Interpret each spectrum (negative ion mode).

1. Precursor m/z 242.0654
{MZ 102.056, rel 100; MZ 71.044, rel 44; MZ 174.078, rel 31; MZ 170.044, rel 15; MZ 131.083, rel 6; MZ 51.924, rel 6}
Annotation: Unassigned. Eluted at 593 s. Collision energy 37.

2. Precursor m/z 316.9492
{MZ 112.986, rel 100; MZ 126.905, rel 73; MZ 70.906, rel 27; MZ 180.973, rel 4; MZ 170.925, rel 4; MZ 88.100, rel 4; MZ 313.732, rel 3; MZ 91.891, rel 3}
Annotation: Likely salt cluster ion: C5H5O10Na4-. The spectrum may be mixed. Eluted at 594 s. Collision energy 37.

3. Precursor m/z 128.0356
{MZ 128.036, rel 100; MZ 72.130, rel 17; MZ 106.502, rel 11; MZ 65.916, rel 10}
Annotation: Ion formula C5H6NO3-; adduct and structure open. This scan alone may not settle the call. Eluted at 596 s. Collision energy 37.

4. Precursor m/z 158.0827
{MZ 72.046, rel 100, assignment C3H6NO- loss of C4H6O2; MZ 158.083, rel 89, assignment precursor; MZ 116.072, rel 61, assignment C5H10NO2- loss of C2H2O; MZ 144.414, rel 47; MZ 91.349, rel 46; MZ 137.533, rel 41}
Annotation: Likely formula C7H13NO3 ([M-H]-, ion C7H12NO3-). Eluted at 602 s. Collision energy 37.

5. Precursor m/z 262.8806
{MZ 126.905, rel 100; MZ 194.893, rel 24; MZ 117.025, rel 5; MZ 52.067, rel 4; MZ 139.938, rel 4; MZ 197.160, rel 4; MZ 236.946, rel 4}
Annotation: Reads as inorganic or metal-containing ion. Eluted at 599 s. Collision energy 37.

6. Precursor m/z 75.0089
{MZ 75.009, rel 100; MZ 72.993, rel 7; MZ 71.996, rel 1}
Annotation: Ion formula C2H3O3-; adduct and structure open. Possibly formed in the source. Eluted at 601 s. Collision energy 37.

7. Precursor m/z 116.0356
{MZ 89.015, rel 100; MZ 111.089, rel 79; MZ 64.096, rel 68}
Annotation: Likely formula C4H7NO3 ([M-H]-, ion C4H6NO3-). Some main peaks are unassigned, so the spectrum may be mixed. Eluted at 598 s. Collision energy 37.

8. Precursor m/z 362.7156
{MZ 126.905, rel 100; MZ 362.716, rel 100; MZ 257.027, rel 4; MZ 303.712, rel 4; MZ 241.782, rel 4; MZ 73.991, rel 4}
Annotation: Reads as inorganic or metal-containing ion. Eluted at 597 s. Collision energy 37.

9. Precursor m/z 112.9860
{MZ 68.996, rel 100, assignment CF3- loss of CO2; MZ 71.034, rel 22; MZ 71.038, rel 8; MZ 84.991, rel 5, assignment CF3O- loss of CO; MZ 88.981, rel 5; MZ 80.103, rel 4}
Annotation: [M-H]- of C2HF3O2; best candidate, uncertain: Trifluoroacetic acid, O=C(O)C(F)(F)F. Likely class: Carboxylic acids and derivatives. Eluted at 597 s. Collision energy 37.
Structure candidates for C2HF3O2 [M-H]-, most likely first: Trifluoroacetic acid, O=C(O)C(F)(F)F, p=0.53 | 2,2-difluoro-2-hydroxyacetyl fluoride, O=C(F)C(O)(F)F, p=0.18 | not listed, p=0.29

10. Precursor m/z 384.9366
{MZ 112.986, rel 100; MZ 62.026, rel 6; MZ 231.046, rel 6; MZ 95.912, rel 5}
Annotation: Reads as inorganic or metal-containing ion. Eluted at 600 s. Collision energy 37.

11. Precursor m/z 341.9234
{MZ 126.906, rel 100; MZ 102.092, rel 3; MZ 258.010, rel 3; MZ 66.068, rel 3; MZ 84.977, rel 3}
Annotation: Reads as inorganic or metal-containing ion. Eluted at 601 s. Collision energy 37.

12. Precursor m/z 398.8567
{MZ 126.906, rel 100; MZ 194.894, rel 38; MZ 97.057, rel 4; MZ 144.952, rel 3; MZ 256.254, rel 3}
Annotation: Reads as inorganic or metal-containing ion. Eluted at 595 s. Collision energy 37.

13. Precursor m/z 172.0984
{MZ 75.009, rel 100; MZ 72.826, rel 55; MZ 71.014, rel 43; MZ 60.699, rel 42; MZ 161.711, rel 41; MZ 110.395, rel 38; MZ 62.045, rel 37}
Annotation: Likely formula C8H15NO3 ([M-H]-, ion C8H14NO3-). Some main peaks are unassigned, so the spectrum may be mixed. Eluted at 602 s. Collision energy 37.

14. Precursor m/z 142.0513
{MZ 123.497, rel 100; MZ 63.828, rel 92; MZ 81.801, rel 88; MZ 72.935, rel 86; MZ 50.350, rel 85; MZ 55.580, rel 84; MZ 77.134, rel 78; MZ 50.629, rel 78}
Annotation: Ion formula C6H8NO3-; adduct and structure open. This scan alone may not settle the call. Some main peaks are unassigned, so the spectrum may be mixed. Eluted at 598 s. Collision energy 37.

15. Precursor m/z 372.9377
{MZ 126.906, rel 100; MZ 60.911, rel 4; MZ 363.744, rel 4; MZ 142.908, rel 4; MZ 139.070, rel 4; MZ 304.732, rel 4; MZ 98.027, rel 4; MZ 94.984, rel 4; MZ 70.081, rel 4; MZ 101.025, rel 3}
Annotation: Reads as inorganic or metal-containing ion. Eluted at 595 s. Collision energy 37.

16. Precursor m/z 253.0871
{MZ 106.981, rel 100, assignment C2H3O3S- loss of C6H14N2O2; MZ 79.958, rel 36; MZ 126.906, rel 29; MZ 253.088, rel 12, assignment precursor}
Annotation: Best ion formula, uncertain: C8H17N2O5S-. Eluted at 595 s. Collision energy 37.

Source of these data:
Organism or sample type: Mus musculus
Mass spectrometer: Thermo Q Exactive Plus Orbitrap
Study design: Primary hepatocytes from GLS2 knockout and wild-type mice were compared after a glutamine-free period and 60 min of glutamine resupply. The aim was to find metabolite features altered by GLS2 loss and to test a retention time prediction model for identifying them.
This injection: time: 60 min after glutamine; treatment: 5 mM glutamine resupply after glutamine-free medium; genotype: wild type; material: primary hepatocytes; chromatography: Other; HILICpak VT50 2D column (150 mm x 2.0 mm, 5 µm particle size, Shodex, Japan)
Data set: GLS2KO vs WT mouse hepatocytes
